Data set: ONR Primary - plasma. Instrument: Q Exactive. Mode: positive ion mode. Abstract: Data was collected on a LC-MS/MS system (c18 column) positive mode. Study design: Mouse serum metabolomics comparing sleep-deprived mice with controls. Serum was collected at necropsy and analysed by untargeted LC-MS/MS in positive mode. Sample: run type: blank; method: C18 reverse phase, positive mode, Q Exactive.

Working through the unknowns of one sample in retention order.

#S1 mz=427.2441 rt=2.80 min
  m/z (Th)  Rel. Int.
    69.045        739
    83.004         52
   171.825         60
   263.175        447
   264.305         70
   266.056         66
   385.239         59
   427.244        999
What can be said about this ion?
Ranked ion formulas (unconfirmed): C21H35N2O7+, score 0.13. By mass alone: 69.045 C3H5N2+.

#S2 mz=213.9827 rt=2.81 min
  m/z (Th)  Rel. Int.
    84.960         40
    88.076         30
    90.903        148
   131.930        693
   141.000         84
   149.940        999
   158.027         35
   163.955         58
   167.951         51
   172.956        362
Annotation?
Reads as inorganic or metal-containing ion. Estimated probability 0.80.

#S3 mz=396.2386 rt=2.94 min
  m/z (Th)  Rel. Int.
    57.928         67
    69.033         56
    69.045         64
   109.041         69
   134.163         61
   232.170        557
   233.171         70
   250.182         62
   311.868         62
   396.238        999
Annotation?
Neutral losses: C6H10O4 to 250.182. By mass alone: 69.045 C3H5N2+, 69.033 C4H5O+.

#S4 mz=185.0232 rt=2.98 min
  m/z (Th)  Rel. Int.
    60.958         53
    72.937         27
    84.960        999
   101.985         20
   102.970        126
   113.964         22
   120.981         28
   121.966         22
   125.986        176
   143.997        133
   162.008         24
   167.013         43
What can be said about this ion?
Reads as inorganic or metal-containing ion. Estimated probability 0.80.

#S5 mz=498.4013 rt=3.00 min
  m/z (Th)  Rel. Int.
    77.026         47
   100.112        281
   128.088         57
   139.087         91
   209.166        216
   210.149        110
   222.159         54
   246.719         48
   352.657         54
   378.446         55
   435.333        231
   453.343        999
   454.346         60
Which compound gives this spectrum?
Ranked ion formulas (unconfirmed): C26H52N5O4+, score 0.38. Neutral losses: C2H7N to 453.343. By mass alone: 139.087 C7H11N2O+, 100.112 C6H14N+.

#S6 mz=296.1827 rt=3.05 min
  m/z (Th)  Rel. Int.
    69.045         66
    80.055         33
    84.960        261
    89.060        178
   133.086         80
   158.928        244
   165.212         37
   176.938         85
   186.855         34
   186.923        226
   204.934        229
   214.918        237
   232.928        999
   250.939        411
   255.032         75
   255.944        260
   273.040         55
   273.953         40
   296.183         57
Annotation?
Reads as inorganic or metal-containing ion. Estimated probability 0.80.

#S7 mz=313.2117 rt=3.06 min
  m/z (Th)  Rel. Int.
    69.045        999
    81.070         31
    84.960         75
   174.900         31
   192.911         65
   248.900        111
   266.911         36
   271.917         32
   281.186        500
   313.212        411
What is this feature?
Ranked ion formulas (unconfirmed): C16H29N2O4+, score 0.59. Top candidate: [M+H]+ of C16H28N2O4. If C16H29N2O4+: assigned ions: 281.186 C15H25N2O3+, 69.045 C3H5N2+. Neutral losses: CH4O to 281.186.

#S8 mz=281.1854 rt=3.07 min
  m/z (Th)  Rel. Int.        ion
    58.066         50   C3H8N+
    69.045        810  C3H5N2+
    81.070         59    C6H9+
    84.960         68
    93.075         44
   179.067         43
   234.960         49
   257.964         50
   263.178         86
   264.101        170
   281.187        999 C15H25N2O3+ (precursor)
Best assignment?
Ion formula probably C15H25N2O3+. Estimated probability 0.71.

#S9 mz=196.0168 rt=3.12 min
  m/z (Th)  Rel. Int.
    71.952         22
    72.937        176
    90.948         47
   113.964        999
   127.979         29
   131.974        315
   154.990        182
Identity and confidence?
Reads as inorganic or metal-containing ion. Estimated probability 0.80.

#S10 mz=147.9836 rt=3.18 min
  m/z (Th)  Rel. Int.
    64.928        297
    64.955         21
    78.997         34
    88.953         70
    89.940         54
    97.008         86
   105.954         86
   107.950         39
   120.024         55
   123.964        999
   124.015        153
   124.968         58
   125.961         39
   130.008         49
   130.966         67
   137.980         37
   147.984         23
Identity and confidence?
Reads as inorganic or metal-containing ion. Estimated probability 0.80.

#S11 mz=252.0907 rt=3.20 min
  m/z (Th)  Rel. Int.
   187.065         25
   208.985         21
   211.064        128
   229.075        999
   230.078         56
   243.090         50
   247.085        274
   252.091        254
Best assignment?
Reads as metal adduct ion. Estimated probability 0.65.

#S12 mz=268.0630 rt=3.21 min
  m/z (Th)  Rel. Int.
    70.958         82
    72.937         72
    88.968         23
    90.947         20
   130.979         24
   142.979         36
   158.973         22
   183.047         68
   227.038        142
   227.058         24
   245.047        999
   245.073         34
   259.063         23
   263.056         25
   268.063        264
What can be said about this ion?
Probably not a sample metabolite as such: iron adduct ion, FeC11H18NO3+. Estimated probability 0.57.

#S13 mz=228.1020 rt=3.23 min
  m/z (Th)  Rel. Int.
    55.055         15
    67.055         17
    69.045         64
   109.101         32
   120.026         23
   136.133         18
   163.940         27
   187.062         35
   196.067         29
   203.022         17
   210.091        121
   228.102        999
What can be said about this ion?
C14H14NO2+; most likely C14H13NO2 as [M+H]+. No structure assigned.

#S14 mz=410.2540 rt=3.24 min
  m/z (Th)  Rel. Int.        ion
    69.045        174
   150.891         23
   163.895         22
   184.886         21
   219.094         19
   246.185        561 C16H24NO+
   410.254        999 C22H36NO6+ (precursor)
Which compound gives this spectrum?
Ion formula probably C22H36NO6+. A better scan would help confirm this. Estimated probability 0.74.

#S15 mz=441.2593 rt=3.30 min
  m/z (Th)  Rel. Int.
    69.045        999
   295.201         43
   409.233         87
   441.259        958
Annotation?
Ranked ion formulas (unconfirmed): C22H37N2O7+, score 0.61. If C22H37N2O7+: assigned ions: 409.233 C21H33N2O6+, 295.201 C16H27N2O3+, 69.045 C3H5N2+.
